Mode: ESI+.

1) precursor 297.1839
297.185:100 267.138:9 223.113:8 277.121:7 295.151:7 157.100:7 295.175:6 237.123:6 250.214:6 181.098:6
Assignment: Best ion formula, uncertain: C20H25O2+. Elutes at 6.6 min.

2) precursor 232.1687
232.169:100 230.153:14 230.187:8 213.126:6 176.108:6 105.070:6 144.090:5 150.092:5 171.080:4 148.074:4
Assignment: Low-mass fragments fit 150.092 C9H12NO+, 105.070 C8H9+. Elutes at 5.8 min.

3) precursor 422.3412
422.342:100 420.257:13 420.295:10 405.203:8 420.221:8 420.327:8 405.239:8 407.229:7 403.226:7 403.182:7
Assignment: No annotation. Elutes at 6.6 min.

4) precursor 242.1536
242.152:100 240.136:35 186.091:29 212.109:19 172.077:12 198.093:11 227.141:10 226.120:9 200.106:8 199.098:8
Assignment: Best ion formula, uncertain: C16H20NO+. Elutes at 6.2 min.

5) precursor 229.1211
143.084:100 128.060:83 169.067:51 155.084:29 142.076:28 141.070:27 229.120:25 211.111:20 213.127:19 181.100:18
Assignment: Best ion formula, uncertain: C15H17O2+. The call may need more than this one scan. Elutes at 6.5 min.

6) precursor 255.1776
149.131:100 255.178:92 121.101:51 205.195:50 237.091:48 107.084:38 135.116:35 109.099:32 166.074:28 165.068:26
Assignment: Ranked ion formulas (unconfirmed): C15H27OS+ 0.22. Low-mass fragments fit 121.101 C9H13+. Elutes at 6.3 min.

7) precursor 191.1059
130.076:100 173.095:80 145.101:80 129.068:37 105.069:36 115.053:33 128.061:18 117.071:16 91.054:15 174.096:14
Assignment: Mass differences fit H2O to 173.095, CH2O2 to 145.101. Low-mass fragments fit 145.101 C11H13+, 117.071 C9H9+, 105.069 C8H9+, 91.054 C7H7+. Elutes at 5.9 min.

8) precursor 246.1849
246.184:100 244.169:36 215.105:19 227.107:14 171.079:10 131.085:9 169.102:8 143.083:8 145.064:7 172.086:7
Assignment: Best ion formula, uncertain: C16H24NO+. Elutes at 6.0 min.

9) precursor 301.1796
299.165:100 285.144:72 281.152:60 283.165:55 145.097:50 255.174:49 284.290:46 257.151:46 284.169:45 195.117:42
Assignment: Ion formula C19H25O3+; adduct and structure open. Elutes at 6.4 min.

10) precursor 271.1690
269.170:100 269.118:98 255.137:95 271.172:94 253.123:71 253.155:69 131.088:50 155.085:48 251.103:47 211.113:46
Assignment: Best ion formula, uncertain: C18H23O2+. Elutes at 6.6 min.

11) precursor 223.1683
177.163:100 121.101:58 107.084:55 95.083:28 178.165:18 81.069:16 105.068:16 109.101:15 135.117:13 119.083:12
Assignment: Best ion formula, uncertain: C14H23O2+. The call may need more than this one scan. (p = 0.63). Elutes at 6.5 min.
Annotated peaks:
  177.163 C13H21+ loss of CH2O2
  135.117 C10H15+ loss of C4H8O2
  121.101 C9H13+
  109.101 C8H13+
  81.069 C6H9+

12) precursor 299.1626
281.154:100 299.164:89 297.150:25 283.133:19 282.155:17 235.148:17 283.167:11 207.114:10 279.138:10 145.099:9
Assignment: Ranked ion formulas (unconfirmed): C19H23O3+ 0.69. The first would be C19H22O3 as [M+H]+. If C19H23O3+: assigned ions: 283.133 C18H19O3+, 281.154 C19H21O2+, 235.148 C18H19+. Elutes at 6.0 min.

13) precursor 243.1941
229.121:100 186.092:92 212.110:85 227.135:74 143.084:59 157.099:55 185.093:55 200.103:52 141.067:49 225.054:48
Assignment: No confident match or formula. Elutes at 6.3 min.

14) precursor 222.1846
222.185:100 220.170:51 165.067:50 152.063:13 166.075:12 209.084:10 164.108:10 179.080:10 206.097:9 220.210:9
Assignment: Low-mass fragments fit 164.108 C10H14NO+. Elutes at 5.9 min.

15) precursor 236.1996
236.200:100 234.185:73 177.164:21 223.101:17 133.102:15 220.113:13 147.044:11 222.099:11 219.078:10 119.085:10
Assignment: Best ion formula, uncertain: C15H26NO+. This scan alone may not settle the call. Elutes at 6.1 min.

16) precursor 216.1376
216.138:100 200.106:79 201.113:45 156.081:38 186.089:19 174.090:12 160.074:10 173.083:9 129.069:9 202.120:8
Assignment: Best ion formula, uncertain: C14H18NO+. (p = 0.87). Elutes at 5.9 min.
Annotated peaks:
  216.138 precursor
  200.106 C13H14NO+ loss of CH4
  174.090 C11H12NO+ loss of C3H6
  173.083 C11H11NO+•
  156.081 C11H10N+ loss of C3H8O
  129.069 C10H9+ loss of C4H9NO

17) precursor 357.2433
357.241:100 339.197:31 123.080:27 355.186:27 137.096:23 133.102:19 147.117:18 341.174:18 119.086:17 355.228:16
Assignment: Best ion formula, uncertain: C23H33O3+. Elutes at 6.3 min.

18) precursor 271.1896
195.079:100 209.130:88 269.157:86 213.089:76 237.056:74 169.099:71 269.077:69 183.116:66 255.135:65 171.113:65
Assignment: Ion formula C15H27O4+; adduct and structure open. This scan alone may not settle the call. Some main peaks are unassigned, so the spectrum may be mixed. Elutes at 6.0 min.

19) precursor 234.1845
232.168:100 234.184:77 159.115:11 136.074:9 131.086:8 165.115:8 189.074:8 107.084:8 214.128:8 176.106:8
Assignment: Best ion formula, uncertain: C15H24NO+. Elutes at 5.9 min.

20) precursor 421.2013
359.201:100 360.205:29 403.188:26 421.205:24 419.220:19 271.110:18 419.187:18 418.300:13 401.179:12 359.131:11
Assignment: Best ion formula, uncertain: C26H29O5+. Elutes at 6.2 min.

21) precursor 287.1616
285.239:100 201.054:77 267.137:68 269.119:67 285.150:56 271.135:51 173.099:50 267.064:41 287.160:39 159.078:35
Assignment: Unknown. Elutes at 5.9 min.

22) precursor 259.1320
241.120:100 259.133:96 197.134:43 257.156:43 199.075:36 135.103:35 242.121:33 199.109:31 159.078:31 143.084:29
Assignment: Best ion formula, uncertain: C16H19O3+. Elutes at 6.2 min.

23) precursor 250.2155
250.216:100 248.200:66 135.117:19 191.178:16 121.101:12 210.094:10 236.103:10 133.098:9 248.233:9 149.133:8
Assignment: Ranked ion formulas (unconfirmed): C16H28NO+ 0.32. Low-mass fragments fit 149.133 C11H17+, 135.117 C10H15+, 121.101 C9H13+. Elutes at 6.4 min.

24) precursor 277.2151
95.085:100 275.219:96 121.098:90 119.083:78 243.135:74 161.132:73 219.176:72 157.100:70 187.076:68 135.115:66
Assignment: Best ion formula, uncertain: C18H29O2+. This scan alone may not settle the call. Elutes at 6.8 min.

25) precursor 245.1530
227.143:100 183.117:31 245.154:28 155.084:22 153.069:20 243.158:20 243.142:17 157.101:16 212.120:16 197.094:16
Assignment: Ion formula C16H21O2+; adduct and structure open. Elutes at 6.3 min.

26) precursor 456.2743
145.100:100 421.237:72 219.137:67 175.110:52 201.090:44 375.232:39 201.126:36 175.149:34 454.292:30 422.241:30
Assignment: Mass differences fit H2O + NH3 to 421.237. Elutes at 6.5 min.

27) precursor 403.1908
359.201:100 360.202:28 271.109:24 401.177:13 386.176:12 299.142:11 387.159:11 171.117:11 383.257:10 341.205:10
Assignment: Best ion formula, uncertain: C26H27O4+. This ion alone may not settle the call. (p = 0.81). Elutes at 6.2 min.
Annotated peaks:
  387.159 C25H23O4+ loss of CH4
  359.201 C25H27O2+ loss of CO2
  299.142 C22H19O+
  171.117 C13H15+

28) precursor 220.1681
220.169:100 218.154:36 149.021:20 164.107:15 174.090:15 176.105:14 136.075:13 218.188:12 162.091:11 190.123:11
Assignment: Best ion formula, uncertain: C14H22NO+. This scan alone may not settle the call. Elutes at 5.7 min.

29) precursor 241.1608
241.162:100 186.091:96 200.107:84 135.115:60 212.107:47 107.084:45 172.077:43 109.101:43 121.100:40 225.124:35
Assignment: Low-mass fragments fit 109.101 C8H13+. Elutes at 6.2 min.

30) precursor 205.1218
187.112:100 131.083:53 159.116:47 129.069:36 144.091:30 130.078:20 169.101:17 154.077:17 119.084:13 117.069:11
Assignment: Best ion formula, uncertain: C13H17O2+. The call may need more than this one scan. (p = 0.78). Elutes at 6.3 min.
Annotated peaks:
  187.112 C13H15O+ loss of H2O
  169.101 C13H13+ loss of 2 H2O
  159.116 C12H15+ loss of CH2O2
  154.077 C12H10+•
  130.078 C10H10+•
  129.069 C10H9+ loss of C3H8O2

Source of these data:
Source given for the study: food metagenome
Mass spectrometer: maXis
Preparation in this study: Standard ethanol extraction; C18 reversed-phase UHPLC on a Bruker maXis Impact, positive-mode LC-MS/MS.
Extract: ethanol
Method: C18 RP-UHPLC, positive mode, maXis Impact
Material: black soil amendment
Dataset: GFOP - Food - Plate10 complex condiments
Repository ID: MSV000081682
